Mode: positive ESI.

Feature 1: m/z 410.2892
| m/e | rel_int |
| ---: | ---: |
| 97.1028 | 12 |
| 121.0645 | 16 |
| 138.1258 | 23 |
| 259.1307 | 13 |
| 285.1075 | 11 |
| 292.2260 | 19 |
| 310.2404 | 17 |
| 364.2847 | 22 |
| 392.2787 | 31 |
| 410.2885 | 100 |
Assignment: Best ion formula, uncertain: C23H40NO5+. This scan alone may not settle the call. Confidence 0.71. Elutes at 4.9 min.
Annotated peaks: m/z 97.1028 C7H13+ | m/z 121.0645 C8H9O+ | m/z 292.2260 C18H30NO2+ | m/z 310.2404 C18H32NO3+ | m/z 364.2847 C22H38NO3+ (loss of CH2O2) | m/z 392.2787 C23H38NO4+ (loss of H2O) | m/z 410.2885 C23H40NO5+ (precursor)

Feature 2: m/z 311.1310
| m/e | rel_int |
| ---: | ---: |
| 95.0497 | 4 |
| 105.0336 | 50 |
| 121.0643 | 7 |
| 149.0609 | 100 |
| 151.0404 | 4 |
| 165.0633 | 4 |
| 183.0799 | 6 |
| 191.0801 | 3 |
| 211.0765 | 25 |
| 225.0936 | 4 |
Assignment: Best ion formula, uncertain: C19H19O4+. Confidence 0.89. Elutes at 2.8 min.
Annotated peaks: m/z 95.0497 C6H7O+ | m/z 105.0336 C7H5O+ | m/z 121.0643 C8H9O+ | m/z 149.0609 C9H9O2+ | m/z 151.0404 C8H7O3+ | m/z 183.0799 C13H11O+ | m/z 211.0765 C14H11O2+

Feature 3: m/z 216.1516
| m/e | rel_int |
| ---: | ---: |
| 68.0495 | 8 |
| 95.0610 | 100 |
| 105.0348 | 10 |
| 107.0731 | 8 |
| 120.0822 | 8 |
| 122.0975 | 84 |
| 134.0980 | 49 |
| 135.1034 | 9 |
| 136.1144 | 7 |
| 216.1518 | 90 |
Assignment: C13H18N3+; most likely C13H17N3 as [M+H]+. No structure assigned. Confidence 0.72. Elutes at 3.1 min.
Annotated peaks: m/z 68.0495 C4H6N+ | m/z 95.0610 C5H7N2+ | m/z 120.0822 C8H10N+ (loss of C5H8N2) | m/z 122.0975 C8H12N+ (loss of C5H6N2) | m/z 134.0980 C9H12N+ (loss of C4H6N2) | m/z 136.1144 C9H14N+ (loss of C4H4N2) | m/z 216.1518 C13H18N3+ (precursor)

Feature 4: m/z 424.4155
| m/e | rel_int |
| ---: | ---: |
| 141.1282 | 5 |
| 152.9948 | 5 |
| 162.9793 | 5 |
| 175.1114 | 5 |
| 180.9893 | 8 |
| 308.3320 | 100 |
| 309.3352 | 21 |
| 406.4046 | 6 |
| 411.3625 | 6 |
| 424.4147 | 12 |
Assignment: Ranked ion formulas (unconfirmed): C27H54NO2+, score 0.82. If right, neutral C27H53NO2, [M+H]+. If C27H54NO2+: peaks explained: 406.4046 C27H52NO+, 308.3320 C21H42N+, 141.1282 C9H17O+. Elutes at 9.4 min.

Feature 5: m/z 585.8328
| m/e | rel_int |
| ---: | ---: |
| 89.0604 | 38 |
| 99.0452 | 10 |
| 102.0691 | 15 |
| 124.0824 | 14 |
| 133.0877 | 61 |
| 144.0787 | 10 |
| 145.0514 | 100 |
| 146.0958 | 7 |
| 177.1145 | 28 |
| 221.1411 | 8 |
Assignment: Fragments with one fitting formula: 89.0604 C4H9O2+. Possible markers: 89.0604 (polyethylene glycol unit). Elutes at 4.2 min.

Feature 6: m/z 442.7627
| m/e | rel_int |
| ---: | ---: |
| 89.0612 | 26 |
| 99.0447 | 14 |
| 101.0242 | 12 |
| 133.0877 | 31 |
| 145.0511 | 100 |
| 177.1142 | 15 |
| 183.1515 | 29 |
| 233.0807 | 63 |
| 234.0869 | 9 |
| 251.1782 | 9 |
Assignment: Fragments with one fitting formula: 89.0612 C4H9O2+. Possible markers: 89.0612 (polyethylene glycol unit). Elutes at 3.9 min.

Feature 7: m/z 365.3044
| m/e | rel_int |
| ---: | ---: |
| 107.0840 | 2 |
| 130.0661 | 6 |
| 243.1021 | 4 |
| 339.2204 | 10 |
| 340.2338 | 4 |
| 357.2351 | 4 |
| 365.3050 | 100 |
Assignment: Composition C21H42NaO3+; not identified further. Another ion of the same compound would help confirm this. Elutes at 8.5 min.

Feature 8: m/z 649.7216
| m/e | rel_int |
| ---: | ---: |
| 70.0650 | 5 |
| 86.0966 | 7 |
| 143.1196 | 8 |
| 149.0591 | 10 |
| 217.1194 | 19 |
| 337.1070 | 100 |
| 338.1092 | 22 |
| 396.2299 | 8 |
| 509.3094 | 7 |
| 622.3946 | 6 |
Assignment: Fragments with one fitting formula: 86.0966 C5H12N+, 70.0650 C4H8N+. Elutes at 4.5 min.

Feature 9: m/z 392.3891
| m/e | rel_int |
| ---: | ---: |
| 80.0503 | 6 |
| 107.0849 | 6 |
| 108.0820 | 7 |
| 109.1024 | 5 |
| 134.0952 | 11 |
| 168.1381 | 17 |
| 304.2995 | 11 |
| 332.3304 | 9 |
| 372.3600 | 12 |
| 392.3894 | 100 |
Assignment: C26H50NO+; most likely C26H49NO as [M+H]+. No structure assigned. This scan alone may not settle the call. Confidence 0.86. Elutes at 10.0 min.
Annotated peaks: m/z 80.0503 C5H6N+ | m/z 107.0849 C8H11+ | m/z 108.0820 C7H10N+ | m/z 109.1024 C8H13+ | m/z 134.0952 C9H12N+ | m/z 168.1381 C10H18NO+ | m/z 304.2995 C21H38N+ (loss of C5H12O) | m/z 332.3304 C23H42N+ (loss of C3H8O) | m/z 392.3894 C26H50NO+ (precursor)

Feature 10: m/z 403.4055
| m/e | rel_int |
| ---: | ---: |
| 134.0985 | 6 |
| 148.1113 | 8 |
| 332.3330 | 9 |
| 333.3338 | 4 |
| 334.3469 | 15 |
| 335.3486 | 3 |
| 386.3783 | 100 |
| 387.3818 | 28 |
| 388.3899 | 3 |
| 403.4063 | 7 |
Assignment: Losses from the precursor: NH3 to 386.3783. Ranked ion formulas (unconfirmed): C27H51N2+, score 0.91. If right, neutral C27H50N2, [M+H]+. If C27H51N2+: main product ions: 386.3783 C27H48N+, 334.3469 C23H44N+, 332.3330 C23H42N+, 148.1113 C10H14N+, 134.0985 C9H12N+. Elutes at 9.6 min.

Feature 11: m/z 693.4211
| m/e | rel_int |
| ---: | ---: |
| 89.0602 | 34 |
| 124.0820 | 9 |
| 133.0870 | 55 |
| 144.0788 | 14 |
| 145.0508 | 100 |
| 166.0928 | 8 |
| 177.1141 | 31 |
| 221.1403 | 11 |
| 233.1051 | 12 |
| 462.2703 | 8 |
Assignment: Fragments with one fitting formula: 89.0602 C4H9O2+. Possible markers: 89.0602 (polyethylene glycol unit). Elutes at 4.3 min.

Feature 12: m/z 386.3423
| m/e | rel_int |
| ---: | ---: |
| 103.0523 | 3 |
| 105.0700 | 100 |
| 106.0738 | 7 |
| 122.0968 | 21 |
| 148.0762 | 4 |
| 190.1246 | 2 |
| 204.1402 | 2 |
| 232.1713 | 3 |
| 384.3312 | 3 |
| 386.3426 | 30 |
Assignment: A weak lead: FA 18:1 amide of phenethylamine, C26H43NO, [M+H]+. Confidence 0.53. Elutes at 9.0 min.
Annotated peaks: m/z 105.0700 C8H9+ | m/z 122.0968 C8H12N+ | m/z 148.0762 C9H10NO+ | m/z 386.3426 C26H44NO+ (precursor)

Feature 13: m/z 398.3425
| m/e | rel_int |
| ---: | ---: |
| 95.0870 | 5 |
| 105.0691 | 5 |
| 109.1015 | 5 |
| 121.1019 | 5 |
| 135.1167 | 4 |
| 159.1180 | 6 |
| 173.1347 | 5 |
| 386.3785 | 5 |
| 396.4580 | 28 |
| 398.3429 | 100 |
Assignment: Fragments with one fitting formula: 95.0870 C7H11+. Elutes at 9.6 min.

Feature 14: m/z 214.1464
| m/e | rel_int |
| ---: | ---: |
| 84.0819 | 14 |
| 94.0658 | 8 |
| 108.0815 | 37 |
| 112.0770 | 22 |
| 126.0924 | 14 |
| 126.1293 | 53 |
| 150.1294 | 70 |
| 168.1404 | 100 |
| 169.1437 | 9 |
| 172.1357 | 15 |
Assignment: Tentatively 4-methyl-2-[[(Z)-4-oxopent-2-en-2-yl]amino]pentanoic acid, CC(=O)C=C(C)NC(CC(C)C)C(=O)O or a related isomer (C11H19NO3, [M+H]+). Likely class: Carboxylic acids and derivatives. Confidence 0.52. Elutes at 4.2 min.
Annotated peaks: m/z 84.0819 C5H10N+ | m/z 94.0658 C6H8N+ | m/z 108.0815 C7H10N+ | m/z 112.0770 C6H10NO+ | m/z 126.0924 C7H12NO+ (loss of C4H8O2) | m/z 126.1293 C8H16N+ (loss of C3H4O3) | m/z 150.1294 C10H16N+ (loss of CH2O2 + H2O) | m/z 168.1404 C10H18NO+ (loss of CH2O2) | m/z 172.1357 C9H18NO2+ (loss of C2H2O)
Structure candidates for C11H19NO3 [M+H]+, most likely first: 4-methyl-2-[[(Z)-4-oxopent-2-en-2-yl]amino]pentanoic acid, CC(=O)C=C(C)NC(CC(C)C)C(=O)O (0.52) | 2-acetamido-3-propylhex-2-enoic acid, CCCC(CCC)=C(NC(C)=O)C(=O)O (0.06) | N-methyl-N-[(3R)-5-methyl-2-oxohexan-3-yl]-2-oxopropanamide, CC(=O)C(=O)N(C)C(CC(C)C)C(C)=O (0.04) | none of these (0.38)

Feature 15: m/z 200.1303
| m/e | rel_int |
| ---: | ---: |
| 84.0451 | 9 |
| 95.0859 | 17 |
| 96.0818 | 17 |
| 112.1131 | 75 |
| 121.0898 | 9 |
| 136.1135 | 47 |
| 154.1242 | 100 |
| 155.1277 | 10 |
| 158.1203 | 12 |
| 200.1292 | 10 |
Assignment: C10H18NO3+; most likely C10H17NO3 as [M+H]+. No structure assigned. Likely class: Carboxylic acids and derivatives. Confidence 0.74. Elutes at 3.6 min.
Annotated peaks: m/z 84.0451 C4H6NO+ | m/z 95.0859 C7H11+ | m/z 96.0818 C6H10N+ | m/z 112.1131 C7H14N+ (loss of C3H4O3) | m/z 136.1135 C9H14N+ (loss of CH2O2 + H2O) | m/z 154.1242 C9H16NO+ (loss of CH2O2) | m/z 200.1292 C10H18NO3+ (precursor)
Structure candidates for C10H17NO3 [M+H]+, most likely first: 3-methyl-2-[[(Z)-4-oxopent-2-en-2-yl]amino]butanoic acid, CC(=O)C=C(C)NC(C(=O)O)C(C)C (0.45) | none of these (0.55)

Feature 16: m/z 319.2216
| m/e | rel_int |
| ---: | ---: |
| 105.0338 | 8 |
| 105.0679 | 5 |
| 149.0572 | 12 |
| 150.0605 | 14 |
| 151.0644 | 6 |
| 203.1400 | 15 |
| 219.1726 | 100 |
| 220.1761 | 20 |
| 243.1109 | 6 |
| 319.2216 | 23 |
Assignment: Best ion formula, uncertain: C18H32NaO3+. Another ion of the same compound would help confirm this. Confidence 0.68. Elutes at 5.5 min.
Annotated peaks: m/z 105.0338 C7H5O+ | m/z 149.0572 C7H10NaO2+ | m/z 203.1400 C12H20NaO+

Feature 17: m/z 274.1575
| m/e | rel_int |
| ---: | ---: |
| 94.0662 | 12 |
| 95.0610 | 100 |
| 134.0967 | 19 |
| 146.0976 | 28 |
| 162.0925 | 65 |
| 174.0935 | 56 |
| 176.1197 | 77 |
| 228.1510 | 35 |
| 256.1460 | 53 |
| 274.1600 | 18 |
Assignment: Losses from the precursor: H2O to 256.1460, CH2O2 to 228.1510. Ranked ion formulas (unconfirmed): C15H20N3O2+, score 0.66; C13H25NO3P+, score 0.08. If right, neutral C15H19N3O2, [M+H]+. If C15H20N3O2+: assigned ions: 256.1460 C15H18N3O+, 228.1510 C14H18N3+, 176.1197 C10H14N3+, 174.0935 C11H12NO+, 162.0925 C10H12NO+, 146.0976 C10H12N+, 134.0967 C9H12N+, 95.0610 C5H7N2+, 94.0662 C6H8N+. Elutes at 2.9 min.

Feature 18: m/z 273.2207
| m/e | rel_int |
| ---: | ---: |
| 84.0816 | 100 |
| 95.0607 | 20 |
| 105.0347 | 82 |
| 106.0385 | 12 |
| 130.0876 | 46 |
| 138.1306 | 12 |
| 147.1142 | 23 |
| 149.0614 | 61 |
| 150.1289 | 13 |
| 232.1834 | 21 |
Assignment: Tentatively Lys-C8:0, CCCCCCCC(=O)NC(CCCCN)C(=O)O or a related isomer (C14H28N2O3, [M+H]+). This scan alone may not settle the call. Confidence 0.61. Elutes at 3.7 min.
Annotated peaks: m/z 84.0816 C5H10N+ | m/z 95.0607 C5H7N2+ | m/z 105.0347 C7H5O+ | m/z 130.0876 C6H12NO2+ | m/z 147.1142 C6H15N2O2+ | m/z 149.0614 C9H9O2+ | m/z 150.1289 C10H16N+
Structure candidates for C14H28N2O3 [M+H]+, most likely first: Lys-C8:0, CCCCCCCC(=O)NC(CCCCN)C(=O)O (0.25) | N(6)-(Octanoyl)lysine, CCCCCCCC(=O)NCCCCC(N)C(=O)O (0.13) | CC(C)CCCCC(=O)NC(CCCCN)C(=O)O (in silico) (0.03) | none of these (0.59)

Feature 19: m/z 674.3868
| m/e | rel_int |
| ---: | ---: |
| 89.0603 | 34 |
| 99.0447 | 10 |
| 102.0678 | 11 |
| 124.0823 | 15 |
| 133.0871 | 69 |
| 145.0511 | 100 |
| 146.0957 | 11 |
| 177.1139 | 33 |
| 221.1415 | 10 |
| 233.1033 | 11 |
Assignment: Fragments with one fitting formula: 89.0603 C4H9O2+. Possible markers: 89.0603 (polyethylene glycol unit). Elutes at 4.3 min.

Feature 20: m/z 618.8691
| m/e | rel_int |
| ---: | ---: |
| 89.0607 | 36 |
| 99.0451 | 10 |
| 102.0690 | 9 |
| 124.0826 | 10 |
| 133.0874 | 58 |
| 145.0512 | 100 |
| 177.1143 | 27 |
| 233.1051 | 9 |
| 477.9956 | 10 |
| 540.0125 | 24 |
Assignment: Fragments with one fitting formula: 89.0607 C4H9O2+. Possible markers: 89.0607 (polyethylene glycol unit). Elutes at 4.2 min.

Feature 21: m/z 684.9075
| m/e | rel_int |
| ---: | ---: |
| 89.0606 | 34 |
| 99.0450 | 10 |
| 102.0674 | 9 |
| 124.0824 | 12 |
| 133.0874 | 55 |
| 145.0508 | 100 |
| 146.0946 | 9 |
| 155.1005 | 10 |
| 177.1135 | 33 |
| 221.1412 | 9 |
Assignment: Fragments with one fitting formula: 89.0606 C4H9O2+. Possible markers: 89.0606 (polyethylene glycol unit). Elutes at 4.3 min.

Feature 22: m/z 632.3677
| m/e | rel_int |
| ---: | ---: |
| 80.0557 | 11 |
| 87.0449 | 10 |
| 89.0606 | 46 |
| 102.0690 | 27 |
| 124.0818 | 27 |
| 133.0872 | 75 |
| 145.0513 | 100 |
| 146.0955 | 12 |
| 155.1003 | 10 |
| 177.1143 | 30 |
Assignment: Fragments with one fitting formula: 89.0606 C4H9O2+, 87.0449 C4H7O2+. Possible markers: 89.0606 (polyethylene glycol unit). Elutes at 4.3 min.

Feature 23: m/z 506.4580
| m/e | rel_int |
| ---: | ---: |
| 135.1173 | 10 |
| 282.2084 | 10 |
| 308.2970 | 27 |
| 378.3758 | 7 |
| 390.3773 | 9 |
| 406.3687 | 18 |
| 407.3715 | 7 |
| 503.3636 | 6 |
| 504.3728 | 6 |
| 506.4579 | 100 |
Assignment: A weak lead: Cer 30:0;O2, C30H61NO3, [M+Na]+. Another ion of the same compound would help confirm this. Confidence 0.57. Elutes at 10.0 min.
Annotated peaks: m/z 135.1173 C10H15+ | m/z 406.3687 C24H49NNaO2+ | m/z 506.4579 C30H61NNaO3+ (precursor)

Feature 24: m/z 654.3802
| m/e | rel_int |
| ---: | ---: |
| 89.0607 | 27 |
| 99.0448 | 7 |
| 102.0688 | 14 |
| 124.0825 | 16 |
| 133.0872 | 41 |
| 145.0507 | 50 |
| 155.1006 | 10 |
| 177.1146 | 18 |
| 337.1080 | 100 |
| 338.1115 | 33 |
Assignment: Fragments with one fitting formula: 89.0607 C4H9O2+. Possible markers: 89.0607 (polyethylene glycol unit). Elutes at 4.3 min.

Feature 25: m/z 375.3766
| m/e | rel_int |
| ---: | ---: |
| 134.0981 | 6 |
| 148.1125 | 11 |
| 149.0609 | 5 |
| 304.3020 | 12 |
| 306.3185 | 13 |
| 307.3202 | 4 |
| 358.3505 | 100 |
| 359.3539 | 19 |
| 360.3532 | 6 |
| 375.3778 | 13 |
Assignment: Losses from the precursor: NH3 to 358.3505. Ranked ion formulas (unconfirmed): C25H47N2+, score 0.86. If right, neutral C25H46N2, [M+H]+. If C25H47N2+: fragments: 358.3505 C25H44N+, 306.3185 C21H40N+, 304.3020 C21H38N+, 148.1125 C10H14N+, 134.0981 C9H12N+. Elutes at 8.2 min.

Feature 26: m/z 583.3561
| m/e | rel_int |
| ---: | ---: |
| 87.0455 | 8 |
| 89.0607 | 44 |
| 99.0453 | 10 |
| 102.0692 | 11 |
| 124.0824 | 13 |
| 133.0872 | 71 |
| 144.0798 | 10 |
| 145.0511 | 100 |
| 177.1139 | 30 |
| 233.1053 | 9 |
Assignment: Fragments with one fitting formula: 89.0607 C4H9O2+, 87.0455 C4H7O2+. Possible markers: 89.0607 (polyethylene glycol unit). Elutes at 4.2 min.

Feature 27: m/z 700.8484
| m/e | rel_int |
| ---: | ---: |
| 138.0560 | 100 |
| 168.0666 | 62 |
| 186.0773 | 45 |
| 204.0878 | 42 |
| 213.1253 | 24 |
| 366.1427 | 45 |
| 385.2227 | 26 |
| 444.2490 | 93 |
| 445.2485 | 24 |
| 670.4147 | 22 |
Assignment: No annotation. Elutes at 3.1 min.

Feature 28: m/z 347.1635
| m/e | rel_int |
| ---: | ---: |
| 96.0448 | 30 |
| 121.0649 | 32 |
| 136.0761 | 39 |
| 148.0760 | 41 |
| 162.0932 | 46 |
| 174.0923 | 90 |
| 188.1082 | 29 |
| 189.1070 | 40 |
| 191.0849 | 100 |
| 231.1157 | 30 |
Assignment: Ranked ion formulas (unconfirmed): C15H27N2O5S+, score 0.10. Elutes at 4.3 min.

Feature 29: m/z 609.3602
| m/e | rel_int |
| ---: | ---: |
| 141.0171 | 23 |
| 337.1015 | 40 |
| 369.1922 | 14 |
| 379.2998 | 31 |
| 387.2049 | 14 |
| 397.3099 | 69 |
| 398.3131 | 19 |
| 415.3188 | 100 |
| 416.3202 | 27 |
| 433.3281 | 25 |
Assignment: Best ion formula, uncertain: C33H53O10+. This scan alone may not settle the call. Confidence 0.74. Elutes at 5.1 min.
Annotated peaks: m/z 141.0171 C6H5O4+ | m/z 369.1922 C19H29O7+ | m/z 379.2998 C27H39O+ | m/z 387.2049 C19H31O8+ | m/z 397.3099 C27H41O2+ | m/z 415.3188 C27H43O3+ | m/z 433.3281 C27H45O4+

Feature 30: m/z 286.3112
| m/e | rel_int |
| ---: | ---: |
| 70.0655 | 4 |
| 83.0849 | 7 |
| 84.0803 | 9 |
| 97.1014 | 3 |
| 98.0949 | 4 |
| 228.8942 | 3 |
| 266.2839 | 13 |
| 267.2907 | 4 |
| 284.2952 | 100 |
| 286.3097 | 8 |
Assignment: Best ion formula, uncertain: C18H40NO+. Elutes at 9.2 min.

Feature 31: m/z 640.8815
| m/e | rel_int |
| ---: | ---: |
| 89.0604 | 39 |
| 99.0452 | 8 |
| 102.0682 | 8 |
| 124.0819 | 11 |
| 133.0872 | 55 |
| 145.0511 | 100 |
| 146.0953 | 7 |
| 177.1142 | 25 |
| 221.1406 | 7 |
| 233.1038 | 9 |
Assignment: Fragments with one fitting formula: 89.0604 C4H9O2+. Possible markers: 89.0604 (polyethylene glycol unit). Elutes at 4.3 min.

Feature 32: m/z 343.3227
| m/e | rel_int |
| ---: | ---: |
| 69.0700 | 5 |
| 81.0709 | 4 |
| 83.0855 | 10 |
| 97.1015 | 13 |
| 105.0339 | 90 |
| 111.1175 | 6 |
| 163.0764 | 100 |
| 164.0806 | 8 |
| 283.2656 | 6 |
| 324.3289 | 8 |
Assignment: Composition C21H43O3+; not identified further. Elutes at 8.5 min.

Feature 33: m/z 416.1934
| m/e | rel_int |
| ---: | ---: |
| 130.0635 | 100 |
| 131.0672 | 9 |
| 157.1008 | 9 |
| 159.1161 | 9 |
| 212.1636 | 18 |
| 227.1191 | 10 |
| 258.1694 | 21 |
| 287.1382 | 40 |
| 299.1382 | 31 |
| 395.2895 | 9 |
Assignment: Ranked ion formulas (unconfirmed): C19H30NO9+, score 0.45. Elutes at 5.4 min.

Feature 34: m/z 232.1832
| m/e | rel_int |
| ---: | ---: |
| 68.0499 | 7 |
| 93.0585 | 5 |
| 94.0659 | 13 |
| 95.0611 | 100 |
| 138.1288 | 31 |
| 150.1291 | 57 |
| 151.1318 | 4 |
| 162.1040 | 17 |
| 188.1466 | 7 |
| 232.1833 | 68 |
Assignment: C14H22N3+; most likely C14H21N3 as [M+H]+. No structure assigned. Confidence 0.88. Elutes at 4.3 min.
Annotated peaks: m/z 68.0499 C4H6N+ | m/z 94.0659 C6H8N+ | m/z 95.0611 C5H7N2+ | m/z 138.1288 C9H16N+ (loss of C5H6N2) | m/z 150.1291 C10H16N+ (loss of C4H6N2) | m/z 162.1040 C9H12N3+ (loss of C5H10) | m/z 232.1833 C14H22N3+ (precursor)

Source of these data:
Organism or sample type: Homo sapiens
MS platform: maXis
Study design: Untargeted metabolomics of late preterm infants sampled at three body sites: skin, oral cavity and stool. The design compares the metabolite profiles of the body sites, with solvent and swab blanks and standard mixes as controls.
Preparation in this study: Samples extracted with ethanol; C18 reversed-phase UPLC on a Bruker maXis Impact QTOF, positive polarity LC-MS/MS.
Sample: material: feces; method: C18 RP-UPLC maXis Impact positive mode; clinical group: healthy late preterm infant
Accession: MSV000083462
